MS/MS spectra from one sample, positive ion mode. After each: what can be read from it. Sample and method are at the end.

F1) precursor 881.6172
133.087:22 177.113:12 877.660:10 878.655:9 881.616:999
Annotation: Tentatively CCCCCCCCCCCCCCCCOCCOCCOCCOCCOCCOCCOCCOCCOCCOCCOCCOCCOCCOCCO or a related isomer (C44H90O15, [M+Na]+). This ion alone may not settle the call. tR 606 s.

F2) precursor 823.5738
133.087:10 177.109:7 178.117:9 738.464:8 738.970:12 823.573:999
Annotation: Ion formula probably C41H84NaO14+. This ion alone may not settle the call. tR 583 s.

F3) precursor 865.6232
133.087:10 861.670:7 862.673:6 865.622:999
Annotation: Ion formula probably C44H90NaO14+. This ion alone may not settle the call. tR 661 s.

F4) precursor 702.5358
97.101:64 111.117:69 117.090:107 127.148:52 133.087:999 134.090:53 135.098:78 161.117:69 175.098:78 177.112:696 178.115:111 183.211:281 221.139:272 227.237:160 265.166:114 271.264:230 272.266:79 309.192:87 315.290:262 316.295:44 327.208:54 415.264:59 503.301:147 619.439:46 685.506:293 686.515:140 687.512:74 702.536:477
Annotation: Ion C35H76NO12+, likely [M+NH4]+ of C35H72O12; structure open. Class: Organooxygen compounds. tR 530 s.
Possible structures for C35H72O12 [M+NH4]+ (probability): CCCCCCCCCCCCCOCCOCCOCCOCCOCCOCCOCCOCCOCCOCCOCCO, p=32%; CC(C)CCCCCCCCCCOCCOCCOCCOCCOCCOCCOCCOCCOCCOCCOCCO, p=4%; other, p=64%
Peak formulas, by exact mass: 702.536: precursor; 685.506: C35H73O12+ (loss of NH3); 503.301: C22H47O12+; 327.208: C25H27+; 315.290: C19H39O3+; 309.192: C14H29O7+; 271.264: C17H35O2+; 265.166: C12H25O6+; 227.237: C15H31O+; 183.211: C13H27+; 175.098: C8H15O4+; 161.117: C8H17O3+; 127.148: C9H19+; 117.090: C6H13O2+; 111.117: C8H15+; 97.101: C7H13+

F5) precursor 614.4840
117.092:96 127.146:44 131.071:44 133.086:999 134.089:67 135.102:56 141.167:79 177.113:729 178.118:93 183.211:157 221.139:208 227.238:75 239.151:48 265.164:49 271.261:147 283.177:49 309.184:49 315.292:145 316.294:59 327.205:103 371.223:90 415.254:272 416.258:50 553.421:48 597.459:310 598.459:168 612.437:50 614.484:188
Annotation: Tentatively CCCCCCCCCCCCCOCCOCCOCCOCCOCCOCCOCCOCCOCCO or a related isomer (C31H64O10, [M+NH4]+). Class: Organooxygen compounds. tR 533 s.
Possible structures for C31H64O10 [M+NH4]+ (probability): CCCCCCCCCCCCCOCCOCCOCCOCCOCCOCCOCCOCCOCCO, p=37%; CC(C)CCCCCCCCCCOCCOCCOCCOCCOCCOCCOCCOCCOCCO, p=6%; CCCCCCCCCCC(C)COCCOCCOCCOCCOCCOCCOCCOCCOCCO, p=4%; other, p=53%
Peak formulas, by exact mass: 614.484: precursor; 598.459: C30H64NO10+ (loss of CH4); 597.459: C31H65O10+ (loss of NH3); 415.254: C18H39O10+; 371.223: C16H35O9+; 283.177: C12H27O7+; 271.261: C17H35O2+; 265.164: C12H25O6+; 227.238: C15H31O+; 183.211: C13H27+; 135.102: C6H15O3+; 131.071: C6H11O3+; 127.146: C9H19+; 117.092: C6H13O2+

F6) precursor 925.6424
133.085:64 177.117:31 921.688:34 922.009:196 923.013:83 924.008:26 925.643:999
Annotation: Ion formula probably C46H94NaO16+. This ion alone may not settle the call. tR 607 s.

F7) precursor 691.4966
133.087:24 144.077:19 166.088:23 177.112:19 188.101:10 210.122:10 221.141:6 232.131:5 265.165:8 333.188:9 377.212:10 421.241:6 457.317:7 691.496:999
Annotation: Ion C35H72NaO11+, likely [M+Na]+ of C35H72O11; structure open. tR 587 s.
Possible structures for C35H72O11 [M+Na]+ (probability): CCCCCCCCCCCCCCCOCCOCCOCCOCCOCCOCCOCCOCCOCCOCCO, p=45%; CCCCCCCCCCCCCOCCOCCOCCOCCOCCOCCOCCOCCOCCOCCOCC, p=9%; CCCCCCCCCCCCOCC(C)OCC(C)OCC(C)OCCOCCOCCOCCOCCOCCOCCO, p=5%; other, p=41%
Peak formulas, by exact mass: 691.496: precursor; 457.317: C23H46NaO7+; 421.241: C18H38NaO9+; 265.165: C12H25O6+

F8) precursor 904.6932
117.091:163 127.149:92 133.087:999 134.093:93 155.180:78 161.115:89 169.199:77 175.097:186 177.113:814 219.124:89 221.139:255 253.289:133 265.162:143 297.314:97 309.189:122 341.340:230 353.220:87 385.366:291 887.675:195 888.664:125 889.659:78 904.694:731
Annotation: Tentatively CCCCCCCCCCCCCCCCCCOCCOCCOCCOCCOCCOCCOCCOCCOCCOCCOCCOCCOCCOCCO or a related isomer (C46H94O15, [M+NH4]+). tR 661 s.
Possible structures for C46H94O15 [M+NH4]+ (probability): CCCCCCCCCCCCCCCCCCOCCOCCOCCOCCOCCOCCOCCOCCOCCOCCOCCOCCOCCOCCO, p=35%; other, p=65%
Peak formulas, by exact mass: 904.694: precursor; 888.664: C45H94NO15+ (loss of CH4); 887.675: C46H95O15+ (loss of NH3); 385.366: C24H49O3+; 341.340: C22H45O2+; 309.189: C14H29O7+; 297.314: C20H41O+; 265.162: C12H25O6+; 253.289: C18H37+; 219.124: C10H19O5+; 175.097: C8H15O4+; 161.115: C8H17O3+; 155.180: C11H23+; 127.149: C9H19+; 117.091: C6H13O2+

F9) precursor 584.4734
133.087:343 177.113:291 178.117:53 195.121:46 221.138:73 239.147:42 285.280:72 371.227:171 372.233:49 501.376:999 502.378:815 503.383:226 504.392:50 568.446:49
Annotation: The ion is C30H66NO9+. Some main peaks are unassigned, so the spectrum may be mixed. tR 563 s.

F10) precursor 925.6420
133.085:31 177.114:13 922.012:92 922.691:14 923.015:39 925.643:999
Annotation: Ion formula probably C46H94NaO16+. This ion alone may not settle the call. tR 604 s.

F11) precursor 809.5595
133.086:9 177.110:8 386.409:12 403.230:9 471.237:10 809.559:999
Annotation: Ion C40H82NaO14+, likely [M+Na]+ of C40H82O14; structure open. Class: Organooxygen compounds. This ion alone may not settle the call. tR 553 s.

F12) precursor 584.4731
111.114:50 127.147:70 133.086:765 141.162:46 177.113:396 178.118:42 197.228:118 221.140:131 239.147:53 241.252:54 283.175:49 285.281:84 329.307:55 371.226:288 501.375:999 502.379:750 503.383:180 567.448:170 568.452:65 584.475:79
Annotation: The ion is C30H66NO9+. tR 564 s.

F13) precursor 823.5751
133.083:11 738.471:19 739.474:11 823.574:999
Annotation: Ion C41H84NaO14+, likely [M+Na]+ of C41H84O14; structure open. Class: Organooxygen compounds. This ion alone may not settle the call. tR 581 s.
Peak formulas, by exact mass: 823.574: precursor; 739.474: C35H72NaO14+ (loss of C6H12)

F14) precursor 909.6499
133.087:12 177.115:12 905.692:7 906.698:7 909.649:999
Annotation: Ion formula probably C46H94NaO15+. This ion alone may not settle the call. tR 661 s.

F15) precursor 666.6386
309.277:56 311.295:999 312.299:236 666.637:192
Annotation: Ion formula probably C42H84NO4+. tR 610 s.
Possible structures for C42H84NO4 [M]+ (probability): dimethylbis[2-(octadecanoyloxy)ethyl]azanium, CCCCCCCCCCCCCCCCCC(=O)OCC[N+](C)(C)CCOC(=O)CCCCCCCCCCCCCCCCC, p=30%; other, p=70%
Peak formulas, by exact mass: 666.637: precursor; 311.295: C20H39O2+; 309.277: C20H37O2+

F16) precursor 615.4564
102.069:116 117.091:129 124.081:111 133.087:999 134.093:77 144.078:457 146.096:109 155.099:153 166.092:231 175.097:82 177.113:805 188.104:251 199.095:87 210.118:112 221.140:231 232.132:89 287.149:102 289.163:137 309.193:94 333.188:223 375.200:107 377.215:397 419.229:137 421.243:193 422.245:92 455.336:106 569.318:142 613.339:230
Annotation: Ion formula probably C36H64NaO6+. This scan alone may not settle the call. tR 646 s.
Peak formulas, by exact mass: 175.097: C8H15O4+; 117.091: C6H13O2+

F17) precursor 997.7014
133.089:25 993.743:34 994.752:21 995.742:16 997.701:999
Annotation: Ion formula probably C50H102NaO17+. This ion alone may not settle the call. tR 657 s.

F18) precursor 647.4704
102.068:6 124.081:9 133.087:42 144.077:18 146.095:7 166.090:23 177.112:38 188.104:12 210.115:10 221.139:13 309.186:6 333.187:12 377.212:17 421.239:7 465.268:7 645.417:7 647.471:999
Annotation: Ion C33H68NaO10+, likely [M+Na]+ of C33H68O10; structure open. tR 587 s.
Possible structures for C33H68O10 [M+Na]+ (probability): CCCCCCCCCCCCCCCOCCOCCOCCOCCOCCOCCOCCOCCOCCO, p=39%; CCCCCCCCCCCCCOCCOCCOCCOCCOCCOCCOCCOCCOCCOCC, p=12%; CCCCCCCCCCCCOCC(C)OCC(C)OCC(C)OCCOCCOCCOCCOCCOCCO, p=5%; other, p=44%
Peak formulas, by exact mass: 647.471: precursor; 465.268: C20H42NaO10+; 421.239: C18H38NaO9+; 377.212: C16H34NaO8+

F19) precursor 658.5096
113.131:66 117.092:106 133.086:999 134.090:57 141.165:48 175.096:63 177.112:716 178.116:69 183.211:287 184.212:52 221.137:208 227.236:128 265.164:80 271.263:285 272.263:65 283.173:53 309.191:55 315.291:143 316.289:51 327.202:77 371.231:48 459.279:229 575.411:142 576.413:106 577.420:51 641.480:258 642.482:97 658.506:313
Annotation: Tentatively C13-Alcohol-10-ethoxylate, CCCCCCCCCCCCCOCCOCCOCCOCCOCCOCCOCCOCCOCCOCCO or a related isomer (C33H68O11, [M+NH4]+). Class: Organooxygen compounds. tR 532 s.
Possible structures for C33H68O11 [M+NH4]+ (probability): C13-Alcohol-10-ethoxylate, CCCCCCCCCCCCCOCCOCCOCCOCCOCCOCCOCCOCCOCCOCCO, p=41%; CC(C)CCCCCCCCCCOCCOCCOCCOCCOCCOCCOCCOCCOCCOCCO, p=4%; other, p=55%
Peak formulas, by exact mass: 658.506: precursor; 641.480: C33H69O11+ (loss of NH3); 459.279: C20H43O11+; 371.231: C16H35O9+; 327.202: C14H31O8+; 315.291: C19H39O3+; 309.191: C14H29O7+; 283.173: C12H27O7+; 271.263: C17H35O2+; 265.164: C12H25O6+; 227.236: C15H31O+; 183.211: C13H27+; 175.096: C8H15O4+; 141.165: C10H21+; 117.092: C6H13O2+; 113.131: C8H17+

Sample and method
Organism listed for the study: Homo sapiens
MS platform: maXis
Health: no asthma
Material: child mattress dust
Study: Mattress Dust
MassIVE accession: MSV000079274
